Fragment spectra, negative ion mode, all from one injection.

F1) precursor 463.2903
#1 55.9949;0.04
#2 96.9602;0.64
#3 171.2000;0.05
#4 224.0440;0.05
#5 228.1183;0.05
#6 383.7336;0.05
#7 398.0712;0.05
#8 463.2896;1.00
C27H43O4S-; most likely C27H44O4S as [M-H]-. No structure assigned. Likely class: Steroids and steroid derivatives. (p = 0.85).
Fragment ions: 96.9602 = HO4S-; 463.2896 = precursor
Chance of each structure for C27H44O4S [M-H]-: cholesta-5,7-dien-3beta-ol 3-sulfate, CC(C)CCCC(C)C1CCC2C3=CC=C4CC(OS(=O)(=O)O)CCC4(C)C3CCC21C, p=22%; Vitamin D3 sulfoconjugate, C=C1CCC(OS(=O)(=O)O)CC1=CC=C1CCCC2(C)C1CCC2C(C)CCCC(C)C, p=21%; CC(C)=CCCC(C)C1CCC2C3CC=C4CC(OS(=O)(=O)O)CCC4(C)C3CCC12C, p=7%; CC(C)CC=CC(C)C1CCC2C3CC=C4CC(OS(=O)(=O)O)CCC4(C)C3CCC12C, p=5%; none of these, p=45%

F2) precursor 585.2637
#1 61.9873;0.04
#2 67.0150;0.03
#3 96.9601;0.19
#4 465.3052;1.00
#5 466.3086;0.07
Candidate ion formulas, none certain: C24H46N2O10PS-, score 0.20. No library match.

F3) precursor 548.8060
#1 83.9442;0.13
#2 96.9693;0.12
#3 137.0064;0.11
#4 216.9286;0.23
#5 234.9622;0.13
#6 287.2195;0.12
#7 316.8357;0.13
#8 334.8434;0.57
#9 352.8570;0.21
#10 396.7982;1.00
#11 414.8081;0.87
Likely inorganic or metal-containing ion. (p = 0.80).

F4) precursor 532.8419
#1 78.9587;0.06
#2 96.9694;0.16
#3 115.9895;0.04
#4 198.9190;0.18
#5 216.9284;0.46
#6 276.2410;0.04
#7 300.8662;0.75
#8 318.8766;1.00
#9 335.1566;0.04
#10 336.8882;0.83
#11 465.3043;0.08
Likely inorganic or metal-containing ion. (p = 0.80).

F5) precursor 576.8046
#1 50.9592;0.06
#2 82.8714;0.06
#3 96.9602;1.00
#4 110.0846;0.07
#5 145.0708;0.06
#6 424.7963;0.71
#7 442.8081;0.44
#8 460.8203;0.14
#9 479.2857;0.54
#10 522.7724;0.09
Likely inorganic or metal-containing ion. (p = 0.80).

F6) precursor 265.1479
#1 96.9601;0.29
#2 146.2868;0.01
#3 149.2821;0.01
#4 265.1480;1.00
C12H25O4S-; most likely C12H26O4S as [M-H]-. No structure assigned. Likely class: Organic sulfuric acids and derivatives. This scan alone may not settle the call. (p = 0.83).
Fragment ions: 96.9601 = HO4S-; 265.1480 = precursor
Chance of each structure for C12H26O4S [M-H]-: Dodecyl sulfate, CCCCCCCCCCCCOS(=O)(=O)O, p=30%; dodecan-5-yl hydrogen sulfate, CCCCCCCC(CCCC)OS(=O)(=O)O, p=4%; dodecan-4-yl hydrogen sulfate, CCCCCCCCC(CCC)OS(=O)(=O)O, p=3%; dodecan-6-yl hydrogen sulfate, CCCCCCC(CCCCC)OS(=O)(=O)O, p=3%; none of these, p=60%

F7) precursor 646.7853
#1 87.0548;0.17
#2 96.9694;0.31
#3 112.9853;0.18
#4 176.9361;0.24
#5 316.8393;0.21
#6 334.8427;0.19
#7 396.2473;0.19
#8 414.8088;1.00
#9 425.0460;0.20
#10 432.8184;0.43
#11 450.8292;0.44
Likely inorganic or metal-containing ion. (p = 0.80).

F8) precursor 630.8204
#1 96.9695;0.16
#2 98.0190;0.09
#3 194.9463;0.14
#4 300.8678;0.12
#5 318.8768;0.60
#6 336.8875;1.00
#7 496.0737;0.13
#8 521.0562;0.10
Likely inorganic or metal-containing ion. (p = 0.80).

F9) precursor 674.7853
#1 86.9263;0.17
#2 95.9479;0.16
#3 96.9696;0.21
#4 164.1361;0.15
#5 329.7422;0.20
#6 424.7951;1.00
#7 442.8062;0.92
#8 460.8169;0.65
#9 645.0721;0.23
Likely inorganic or metal-containing ion. This scan alone may not settle the call. (p = 0.78).

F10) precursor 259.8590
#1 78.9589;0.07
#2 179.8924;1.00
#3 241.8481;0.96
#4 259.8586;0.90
Likely inorganic or metal-containing ion. (p = 0.80).

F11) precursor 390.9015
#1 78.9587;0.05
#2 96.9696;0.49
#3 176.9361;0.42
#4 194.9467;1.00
Likely inorganic or metal-containing ion. (p = 0.80).

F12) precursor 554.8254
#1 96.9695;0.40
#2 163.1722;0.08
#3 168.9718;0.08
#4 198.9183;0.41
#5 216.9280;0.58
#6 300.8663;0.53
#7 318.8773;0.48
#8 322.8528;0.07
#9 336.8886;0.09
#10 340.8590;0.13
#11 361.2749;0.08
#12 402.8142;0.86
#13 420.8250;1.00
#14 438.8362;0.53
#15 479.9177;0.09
Likely inorganic or metal-containing ion. (p = 0.80).

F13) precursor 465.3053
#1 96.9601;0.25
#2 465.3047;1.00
Tentatively cholesterol sulfate, CC(C)CCCC(C)C1CCC2C3CC=C4CC(OS(=O)(=O)O)CCC4(C)C3CCC12C or a related isomer (C27H46O4S, [M-H]-). Likely class: Steroids and steroid derivatives. (p = 0.66).
Fragment ions: 96.9601 = HO4S-; 465.3047 = precursor
Chance of each structure for C27H46O4S [M-H]-: cholesterol sulfate, CC(C)CCCC(C)C1CCC2C3CC=C4CC(OS(=O)(=O)O)CCC4(C)C3CCC12C, p=48%; CC(CCC(C)(C)C)C1CCC2C3CC=C4CC(OS(=O)(=O)O)CCC4(C)C3CCC12C, p=8%; CC(C)CCCC(C)C1CC2C3CC=C4CC(OS(=O)(=O)O)CCC4(C)C3CCC2(C)C1, p=7%; CC(C)CCCC(C)C1CCC2C3CC=C4CCCC(OS(=O)(=O)O)C4(C)C3CCC12C, p=5%; none of these, p=32%

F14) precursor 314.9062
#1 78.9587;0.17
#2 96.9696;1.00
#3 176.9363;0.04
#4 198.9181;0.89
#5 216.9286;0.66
Likely inorganic or metal-containing ion. (p = 0.80).

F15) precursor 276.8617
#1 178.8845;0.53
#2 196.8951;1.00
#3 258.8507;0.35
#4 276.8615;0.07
Likely inorganic or metal-containing ion. (p = 0.80).

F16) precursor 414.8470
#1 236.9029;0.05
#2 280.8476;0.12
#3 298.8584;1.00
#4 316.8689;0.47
Likely inorganic or metal-containing ion. (p = 0.80).

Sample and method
Organism: Homo sapiens
MS platform: Thermo Q Exactive Orbitrap
Study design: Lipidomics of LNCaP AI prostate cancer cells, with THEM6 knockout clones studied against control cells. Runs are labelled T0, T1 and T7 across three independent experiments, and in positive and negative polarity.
Sample metadata: material: LNCaP AI cells; method: negative polarity, reversed-phase C18; extract: butanol-methanol (1:1); strain: LNCaP AI; chromatography: Reversed phase; Acquity CSH C18 (100 x 2.1mm, 1.7um)
Study: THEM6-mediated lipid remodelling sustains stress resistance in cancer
